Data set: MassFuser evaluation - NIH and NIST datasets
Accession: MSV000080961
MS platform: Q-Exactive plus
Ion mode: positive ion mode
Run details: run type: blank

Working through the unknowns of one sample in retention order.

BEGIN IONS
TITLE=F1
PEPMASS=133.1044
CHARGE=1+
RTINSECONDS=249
62.990 3
75.026 3
77.042 22 C3H9S+
81.001 5
87.063 5
89.002 4
93.037 12
96.995 3
98.007 3
105.073 100 C5H13S+
106.073 2
121.068 4
122.019 3
123.084 2
133.104 7 precursor
END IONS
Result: Likely formula C7H16S ([M+H]+, ion C7H17S+). Class: Thiols. Estimated probability 0.83.
Chance of each structure for C7H16S [M+H]+: Heptane-1-thiol, CCCCCCCS: 0.26; other: 0.74

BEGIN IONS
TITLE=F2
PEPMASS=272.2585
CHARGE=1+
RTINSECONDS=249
69.070 7 C5H9+
81.070 4 C6H9+
84.960 19
95.086 5 C7H11+
107.086 5 C8H11+
124.087 24
162.877 5
192.910 6
203.017 5
220.994 5
230.140 9
231.125 6
238.917 5
244.910 5
248.902 5
254.248 100 C16H32NO+
255.252 6
272.259 15 precursor
END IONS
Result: Tentative composition C16H34NO2+. This spectrum alone may not be enough to confirm it. Estimated probability 0.64.

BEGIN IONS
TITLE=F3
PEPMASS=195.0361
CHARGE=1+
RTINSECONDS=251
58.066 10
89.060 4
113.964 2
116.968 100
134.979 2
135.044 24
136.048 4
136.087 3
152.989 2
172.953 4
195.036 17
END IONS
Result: Likely inorganic or metal-containing ion. This scan alone may not settle the call. Estimated probability 0.78.

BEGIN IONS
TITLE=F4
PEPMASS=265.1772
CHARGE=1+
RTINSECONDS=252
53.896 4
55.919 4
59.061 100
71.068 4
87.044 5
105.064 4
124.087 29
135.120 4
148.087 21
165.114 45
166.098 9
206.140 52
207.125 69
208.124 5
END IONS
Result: Unknown.

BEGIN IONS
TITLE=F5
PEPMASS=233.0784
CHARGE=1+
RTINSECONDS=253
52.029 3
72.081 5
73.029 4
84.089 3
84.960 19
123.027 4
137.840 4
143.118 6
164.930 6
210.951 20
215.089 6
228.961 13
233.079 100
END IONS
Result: No confident match or formula.

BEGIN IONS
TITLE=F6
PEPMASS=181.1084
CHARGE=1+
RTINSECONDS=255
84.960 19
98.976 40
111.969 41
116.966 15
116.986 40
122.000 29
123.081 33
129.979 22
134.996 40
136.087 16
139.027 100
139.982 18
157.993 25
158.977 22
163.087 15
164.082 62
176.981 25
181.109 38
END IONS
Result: Tentative composition C8H13N4O+. This spectrum alone may not be enough to confirm it. Much of the strong signal is not assigned to this ion.

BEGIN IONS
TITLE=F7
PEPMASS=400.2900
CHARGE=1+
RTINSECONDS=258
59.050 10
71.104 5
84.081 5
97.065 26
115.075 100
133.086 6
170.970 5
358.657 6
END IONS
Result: Ranked ion formulas (unconfirmed): C22H42NO3S+ (77% of fragment height).

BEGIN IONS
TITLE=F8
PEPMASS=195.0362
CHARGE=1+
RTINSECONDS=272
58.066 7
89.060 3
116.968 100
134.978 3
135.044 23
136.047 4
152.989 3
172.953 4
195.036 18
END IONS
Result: Likely inorganic or metal-containing ion. Estimated probability 0.80.
